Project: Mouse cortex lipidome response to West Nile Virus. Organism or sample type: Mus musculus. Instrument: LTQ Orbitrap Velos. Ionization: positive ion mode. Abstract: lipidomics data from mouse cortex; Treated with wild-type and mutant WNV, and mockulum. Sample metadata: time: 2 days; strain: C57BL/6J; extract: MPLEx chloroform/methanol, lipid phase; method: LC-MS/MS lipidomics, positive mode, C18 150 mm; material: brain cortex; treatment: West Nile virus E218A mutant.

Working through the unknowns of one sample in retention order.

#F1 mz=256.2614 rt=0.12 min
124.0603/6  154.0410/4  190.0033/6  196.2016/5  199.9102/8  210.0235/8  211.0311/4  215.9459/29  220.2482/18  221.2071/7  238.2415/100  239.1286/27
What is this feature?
Ion formula probably C16H34NO+. This scan alone may not settle the call. Much of the strong signal is not assigned to this ion.

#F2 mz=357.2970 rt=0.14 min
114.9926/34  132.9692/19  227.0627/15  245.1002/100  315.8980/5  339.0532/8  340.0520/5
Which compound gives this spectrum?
Ion formula probably C21H41O4+. This scan alone may not settle the call. Much of the strong signal is not assigned to this ion.

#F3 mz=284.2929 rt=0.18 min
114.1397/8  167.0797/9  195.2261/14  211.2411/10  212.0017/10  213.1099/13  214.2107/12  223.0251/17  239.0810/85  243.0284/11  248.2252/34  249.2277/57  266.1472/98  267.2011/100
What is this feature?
Ion formula probably C18H38NO+. Much of the strong signal is not assigned to this ion.

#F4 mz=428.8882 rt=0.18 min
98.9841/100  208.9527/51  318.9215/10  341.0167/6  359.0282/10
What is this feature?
Likely Tris(1,3-dichloro-2-propyl) phosphate, O=P(OC(CCl)CCl)(OC(CCl)CCl)OC(CCl)CCl or a close isomer (C9H15Cl6O4P, [M+H]+). (p = 0.77).
Peaks: m/z 208.9527 C3H8Cl2O4P+
Ranked candidates for C9H15Cl6O4P [M+H]+: Tris(1,3-dichloro-2-propyl) phosphate, O=P(OC(CCl)CCl)(OC(CCl)CCl)OC(CCl)CCl, p=0.40 | something else, p=0.60

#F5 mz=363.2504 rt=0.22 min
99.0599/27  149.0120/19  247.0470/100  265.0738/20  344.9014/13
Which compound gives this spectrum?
Ion formula probably C22H35O4+. This scan alone may not settle the call. Much of the strong signal is not assigned to this ion.

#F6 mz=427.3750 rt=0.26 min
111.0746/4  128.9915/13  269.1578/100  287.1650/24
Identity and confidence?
Ion formula C26H51O4+; adduct and structure open. This scan alone may not settle the call. Much of the strong signal is not assigned to this ion.

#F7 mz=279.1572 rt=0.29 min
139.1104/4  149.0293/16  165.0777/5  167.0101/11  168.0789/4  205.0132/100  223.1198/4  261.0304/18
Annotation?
Ion formula probably C16H23O4+. This scan alone may not settle the call. Much of the strong signal is not assigned to this ion.

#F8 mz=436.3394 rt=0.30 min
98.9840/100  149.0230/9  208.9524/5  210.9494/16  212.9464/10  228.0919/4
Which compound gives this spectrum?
Ion formula probably C26H46NO4+. This scan alone may not settle the call. Much of the strong signal is not assigned to this ion.

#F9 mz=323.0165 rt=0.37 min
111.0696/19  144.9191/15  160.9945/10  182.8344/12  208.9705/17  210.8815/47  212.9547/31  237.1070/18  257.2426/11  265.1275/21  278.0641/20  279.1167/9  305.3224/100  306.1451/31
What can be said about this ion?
Likely inorganic or metal-containing ion. This scan alone may not settle the call. (p = 0.78)

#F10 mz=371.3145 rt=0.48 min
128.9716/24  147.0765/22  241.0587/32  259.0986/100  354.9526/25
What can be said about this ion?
Ion formula C22H43O4+; adduct and structure open. This scan alone may not settle the call. Much of the strong signal is not assigned to this ion.

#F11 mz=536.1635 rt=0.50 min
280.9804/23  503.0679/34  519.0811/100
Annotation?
Likely siloxane background ion. This scan alone may not settle the call. (p = 0.93)

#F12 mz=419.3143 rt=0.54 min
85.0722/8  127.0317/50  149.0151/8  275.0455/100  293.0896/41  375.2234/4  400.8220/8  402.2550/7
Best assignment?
Ion formula probably C26H43O4+. This scan alone may not settle the call. Much of the strong signal is not assigned to this ion.

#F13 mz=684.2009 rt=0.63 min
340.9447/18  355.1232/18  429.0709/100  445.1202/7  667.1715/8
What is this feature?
Likely siloxane background ion. This scan alone may not settle the call. (p = 0.93)

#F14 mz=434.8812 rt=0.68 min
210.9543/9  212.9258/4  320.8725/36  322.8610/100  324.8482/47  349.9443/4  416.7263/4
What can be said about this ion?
Likely inorganic or metal-containing ion. This scan alone may not settle the call. (p = 0.78)

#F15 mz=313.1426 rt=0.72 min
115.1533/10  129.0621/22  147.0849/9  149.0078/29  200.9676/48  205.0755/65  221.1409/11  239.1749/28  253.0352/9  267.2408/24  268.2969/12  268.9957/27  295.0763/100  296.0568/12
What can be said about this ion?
Ion formula probably C19H21O4+. This scan alone may not settle the call. Much of the strong signal is not assigned to this ion.

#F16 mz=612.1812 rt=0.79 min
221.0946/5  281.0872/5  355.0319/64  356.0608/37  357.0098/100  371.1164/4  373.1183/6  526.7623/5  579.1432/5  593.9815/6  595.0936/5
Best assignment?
Likely siloxane background ion. This scan alone may not settle the call. (p = 0.92)

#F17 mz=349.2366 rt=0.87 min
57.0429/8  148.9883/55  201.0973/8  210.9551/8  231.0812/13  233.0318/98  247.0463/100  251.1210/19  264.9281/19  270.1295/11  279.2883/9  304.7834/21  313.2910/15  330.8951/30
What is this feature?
Ion formula probably C21H33O4+. This scan alone may not settle the call. Much of the strong signal is not assigned to this ion.

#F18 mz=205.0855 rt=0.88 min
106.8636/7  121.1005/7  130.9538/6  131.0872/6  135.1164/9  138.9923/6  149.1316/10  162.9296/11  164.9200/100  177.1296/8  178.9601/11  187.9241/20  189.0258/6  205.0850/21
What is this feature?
Likely inorganic or metal-containing ion. (p = 0.80)

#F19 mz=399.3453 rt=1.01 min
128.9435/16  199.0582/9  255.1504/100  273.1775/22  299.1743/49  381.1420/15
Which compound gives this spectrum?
Ion formula C24H47O4+; adduct and structure open. This scan alone may not settle the call. Much of the strong signal is not assigned to this ion.

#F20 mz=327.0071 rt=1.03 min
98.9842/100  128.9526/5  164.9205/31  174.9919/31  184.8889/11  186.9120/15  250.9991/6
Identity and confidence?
Ion formula probably C9H19Cl3O4P+. (p = 0.57).
Ranked candidates for C9H18Cl3O4P [M+H]+: Tris(1-chloro-2-propyl)phosphate, CC(CCl)OP(=O)(OC(C)CCl)OC(C)CCl, p=0.20 | something else, p=0.80

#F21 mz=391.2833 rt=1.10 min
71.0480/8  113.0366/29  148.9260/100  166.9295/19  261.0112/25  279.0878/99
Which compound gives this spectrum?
Ion formula probably C24H39O4+. This scan alone may not settle the call. Much of the strong signal is not assigned to this ion.

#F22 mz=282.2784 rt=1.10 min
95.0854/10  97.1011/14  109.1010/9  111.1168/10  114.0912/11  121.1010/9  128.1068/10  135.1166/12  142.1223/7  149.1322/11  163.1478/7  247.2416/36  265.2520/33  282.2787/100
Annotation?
Tentatively the lipid FA 18:1 amide (C18H35NO, [M+H]+). (p = 0.53).
Peaks: m/z 95.0854 C7H11+ | m/z 97.1011 C7H13+ | m/z 109.1010 C8H13+ | m/z 111.1168 C8H15+ | m/z 114.0912 C6H12NO+ | m/z 121.1010 C9H13+ | m/z 128.1068 C7H14NO+ | m/z 135.1166 C10H15+ | m/z 142.1223 C8H16NO+ | m/z 149.1322 C11H17+ | m/z 247.2416 C18H31+ | m/z 265.2520 C18H33O+ | m/z 282.2787 C18H36NO+ precursor

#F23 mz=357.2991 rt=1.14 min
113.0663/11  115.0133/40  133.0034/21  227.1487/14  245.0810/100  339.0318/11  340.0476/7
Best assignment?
Ion formula probably C21H41O4+. This scan alone may not settle the call. Much of the strong signal is not assigned to this ion.

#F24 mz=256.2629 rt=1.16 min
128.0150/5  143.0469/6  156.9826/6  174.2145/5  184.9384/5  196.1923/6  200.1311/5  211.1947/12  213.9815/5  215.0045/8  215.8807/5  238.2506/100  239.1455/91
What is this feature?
Ion formula probably C16H34NO+.

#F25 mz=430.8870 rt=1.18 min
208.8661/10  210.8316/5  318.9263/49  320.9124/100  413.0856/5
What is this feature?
Likely inorganic or metal-containing ion. (p = 0.65)

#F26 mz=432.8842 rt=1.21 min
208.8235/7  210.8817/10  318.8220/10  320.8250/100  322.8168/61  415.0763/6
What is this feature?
Likely inorganic or metal-containing ion. (p = 0.65)

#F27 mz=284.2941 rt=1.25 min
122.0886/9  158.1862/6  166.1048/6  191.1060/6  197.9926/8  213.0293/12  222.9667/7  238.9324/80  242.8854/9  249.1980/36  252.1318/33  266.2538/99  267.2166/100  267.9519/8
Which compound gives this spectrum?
Ion formula probably C18H38NO+. Much of the strong signal is not assigned to this ion.

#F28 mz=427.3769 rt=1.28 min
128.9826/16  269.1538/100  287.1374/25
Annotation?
Ion formula C26H51O4+; adduct and structure open. This scan alone may not settle the call. Much of the strong signal is not assigned to this ion.

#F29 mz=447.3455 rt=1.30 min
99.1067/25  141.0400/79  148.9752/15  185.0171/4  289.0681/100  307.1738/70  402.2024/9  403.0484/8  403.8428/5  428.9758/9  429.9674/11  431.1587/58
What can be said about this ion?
Ion formula probably C28H47O4+. This scan alone may not settle the call. Much of the strong signal is not assigned to this ion.
